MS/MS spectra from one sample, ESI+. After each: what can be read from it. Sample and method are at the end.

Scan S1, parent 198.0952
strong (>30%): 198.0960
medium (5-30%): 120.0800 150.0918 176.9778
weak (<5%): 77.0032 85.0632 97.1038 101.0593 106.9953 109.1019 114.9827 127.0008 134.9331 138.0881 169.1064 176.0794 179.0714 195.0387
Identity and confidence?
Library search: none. Formula: undetermined. Losses from the precursor: CH4S to 150.0918. Low-mass fragments fit 109.1019 C8H13+. Eluted at 173 s.

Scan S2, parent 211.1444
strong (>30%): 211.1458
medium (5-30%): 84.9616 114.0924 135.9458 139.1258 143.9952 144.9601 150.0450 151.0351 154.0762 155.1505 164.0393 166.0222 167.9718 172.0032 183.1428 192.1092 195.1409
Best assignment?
Ion formula probably C11H19N2O2+. Eluted at 174 s.

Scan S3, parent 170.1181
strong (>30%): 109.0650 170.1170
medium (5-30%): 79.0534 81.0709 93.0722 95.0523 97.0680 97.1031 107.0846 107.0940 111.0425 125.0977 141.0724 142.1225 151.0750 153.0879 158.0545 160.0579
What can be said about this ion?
Likely formula C9H15NO2 ([M+H]+, ion C9H16NO2+). Eluted at 177 s.

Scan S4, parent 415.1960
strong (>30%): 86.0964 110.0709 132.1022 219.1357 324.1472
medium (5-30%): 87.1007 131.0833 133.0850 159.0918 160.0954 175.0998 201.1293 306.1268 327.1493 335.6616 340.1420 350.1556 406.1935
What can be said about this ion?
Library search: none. Formula: undetermined. Low-mass fragments fit 159.0918 C10H11N2+, 110.0709 C5H8N3+, 86.0964 C5H12N+. Often a marker: 159.0918 (tryptophan immonium), 110.0709 (histidine immonium), 86.0964 (leucine or isoleucine immonium); isomers are possible. Eluted at 177 s.

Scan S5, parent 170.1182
strong (>30%): 97.1019 [C7H13+ loss of C2H3NO2] 109.0666 125.0970 [C8H13O+ loss of CH3NO] 135.0812 [C9H11O+ loss of H2O + NH3] 152.1070 [C9H14NO+ loss of H2O] 153.0926 [C9H13O2+ loss of NH3] 170.1196 [C9H16NO2+ (precursor)]
medium (5-30%): 83.0964 84.0935 107.0865 [C8H11+ loss of CH5NO2] 123.0820 [C8H11O+ loss of CH5NO] 124.1116 [C8H14N+ loss of CH2O2] 126.0965 128.0207 129.9810 142.1193 147.0421 165.0100
What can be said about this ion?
Likely formula C9H15NO2 ([M+H]+, ion C9H16NO2+). Eluted at 178 s.
Candidates, with the chance of each: 8-amino-7-oxononanoic acid, CC(N)C(=O)CCCCCC(=O)O as [M+H-H2O]+ 0.07; 9-amino-9-oxononanoic acid, NC(=O)CCCCCCCC(=O)O as [M+H-H2O]+ 0.05; 1-(aminomethyl)-5-methyl-8-oxabicyclo[3.2.1]octan-3-one, CC12CCC(CN)(CC(=O)C1)O2 as [M+H]+ 0.03; not listed 0.85

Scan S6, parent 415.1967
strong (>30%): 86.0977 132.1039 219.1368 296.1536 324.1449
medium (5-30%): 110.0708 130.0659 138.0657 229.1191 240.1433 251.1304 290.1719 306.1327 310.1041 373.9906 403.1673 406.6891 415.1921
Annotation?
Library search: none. Formula: undetermined. Low-mass fragments fit 130.0659 C9H8N+, 86.0977 C5H12N+. Often a marker: 86.0977 (leucine or isoleucine immonium); isomers are possible. Eluted at 178 s.

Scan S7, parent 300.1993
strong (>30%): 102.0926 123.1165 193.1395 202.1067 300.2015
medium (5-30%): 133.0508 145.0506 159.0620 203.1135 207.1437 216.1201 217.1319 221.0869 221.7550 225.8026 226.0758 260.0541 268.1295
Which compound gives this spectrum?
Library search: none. Formula: undetermined. Low-mass fragments fit 123.1165 C9H15+, 102.0926 C5H12NO+. Eluted at 179 s.

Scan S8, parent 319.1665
strong (>30%): 130.0649 [C9H8N+ loss of C8H15NO4] 319.1674 [C17H23N2O4+ (precursor)]
medium (5-30%): 85.0276 176.0719 [C10H10NO2+ loss of C7H13NO2] 260.0932 [C14H14NO4+ loss of C3H9N]
weak (<5%): 131.0680 161.1255 167.1137 181.0649 197.1313 220.8670 223.0923 226.0728 273.9582 281.9672 286.9106 289.1178 [C15H17N2O4+ loss of C2H6] 312.9465
Identity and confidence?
Likely formula C17H22N2O4 ([M+H]+, ion C17H23N2O4+). Eluted at 180 s.
Candidates for C17H22N2O4 [M+H]+, with the chance of each: C[N+](C)(C)CC(CC(=O)[O-])OC(=O)Cc1c[nH]c2ccccc12 0.31; not listed 0.69

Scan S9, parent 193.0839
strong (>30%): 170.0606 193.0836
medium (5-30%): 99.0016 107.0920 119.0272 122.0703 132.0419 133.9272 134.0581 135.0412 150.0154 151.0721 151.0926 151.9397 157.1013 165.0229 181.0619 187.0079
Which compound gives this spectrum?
The ion is C9H14NaO3+. This ion alone may not settle the call. Eluted at 183 s.

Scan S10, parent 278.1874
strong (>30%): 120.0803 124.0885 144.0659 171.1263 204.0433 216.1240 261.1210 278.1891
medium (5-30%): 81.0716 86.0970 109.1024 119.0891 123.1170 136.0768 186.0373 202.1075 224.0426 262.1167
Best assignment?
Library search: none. Formula: undetermined. Low-mass fragments fit 136.0768 C8H10NO+, 123.1170 C9H15+, 109.1024 C8H13+, 86.0970 C5H12N+. Often a marker: 136.0768 (tyrosine immonium), 86.0970 (leucine or isoleucine immonium); isomers are possible. Eluted at 183 s.

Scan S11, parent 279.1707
strong (>30%): 120.0814 [C8H10N+ loss of C7H13NO3]
medium (5-30%): 86.0967 [C5H12N+ loss of C10H11NO3] 103.0571 115.0345 124.0874 136.0782 144.0672 [C6H10NO3+ loss of C9H13N] 171.1318 178.0293 181.9370 186.0322 204.0440 221.9720 233.1656 [C14H21N2O+ loss of CH2O2] 236.0392 244.1080 252.8389 258.1648
What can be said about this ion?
Likely formula C15H22N2O3 ([M+H]+, ion C15H23N2O3+). Eluted at 185 s.

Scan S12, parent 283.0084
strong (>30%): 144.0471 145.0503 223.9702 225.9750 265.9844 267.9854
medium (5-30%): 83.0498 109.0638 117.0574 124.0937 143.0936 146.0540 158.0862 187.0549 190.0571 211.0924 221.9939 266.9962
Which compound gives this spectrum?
Ion formula probably C11H12BrN2O2+. A better scan would help confirm this. Much of the strong signal is not assigned to this ion. Eluted at 187 s.

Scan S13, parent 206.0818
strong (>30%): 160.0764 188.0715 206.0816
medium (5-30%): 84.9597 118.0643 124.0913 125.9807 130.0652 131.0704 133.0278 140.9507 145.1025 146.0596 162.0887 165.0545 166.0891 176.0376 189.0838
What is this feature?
The ion is C11H12NO3+. Eluted at 188 s.

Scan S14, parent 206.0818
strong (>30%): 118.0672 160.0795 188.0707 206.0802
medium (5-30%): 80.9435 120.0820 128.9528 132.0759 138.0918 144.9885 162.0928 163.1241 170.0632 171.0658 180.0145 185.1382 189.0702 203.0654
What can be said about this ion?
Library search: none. Formula: undetermined. Losses from the precursor: H2O to 188.0707, CO2 to 162.0928, C3H2O3 to 120.0820. Low-mass fragments fit 120.0820 C8H10N+. Often a marker: 120.0820 (phenylalanine immonium); isomers are possible. Eluted at 190 s.

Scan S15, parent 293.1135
strong (>30%): 102.0935 215.0827 [C12H11N2O2+ loss of C2H6O3] 243.0776 [C13H11N2O3+ loss of CH6O2] 261.0870 [C13H13N2O4+ loss of CH4O] 293.1146 [C14H17N2O5+ (precursor)]
medium (5-30%): 81.0710 [C6H9+] 85.0640 115.0403 [C5H7O3+ loss of C9H10N2O2] 122.0249 [C6H4NO2+ loss of C8H13NO3] 123.1197 143.0957 159.0642 162.0573 168.9781 202.1038 244.0817 250.1635 275.1025 [C14H15N2O4+ loss of H2O]
Identity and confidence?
Likely formula C14H16N2O5 ([M+H]+, ion C14H17N2O5+). Eluted at 190 s.
Candidates for C14H16N2O5 [M+H]+, with the chance of each: COC(=O)CCC(=O)Nc1ccc2c(c1)NC(=O)C(C)O2 0.07; COC(=O)CCC(=O)Nc1cccc2c1NC(=O)C(C)O2 0.05; Pukeleimide G, COCC1=CC(=CC(=O)N2CC(OC)=CC2=O)N(C)C1=O 0.04; not listed 0.84

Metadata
Source: Homo sapiens
Acquired on: maXis 4G
Preparation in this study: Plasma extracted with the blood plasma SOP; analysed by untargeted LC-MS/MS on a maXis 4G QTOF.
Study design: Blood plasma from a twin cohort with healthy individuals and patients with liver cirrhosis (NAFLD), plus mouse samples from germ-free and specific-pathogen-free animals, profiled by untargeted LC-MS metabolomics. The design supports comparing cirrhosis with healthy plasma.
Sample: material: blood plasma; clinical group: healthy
Dataset: Nobel twin study blood plasma
Keywords: blood, serum, twins, NAFLD, Cirrhosis
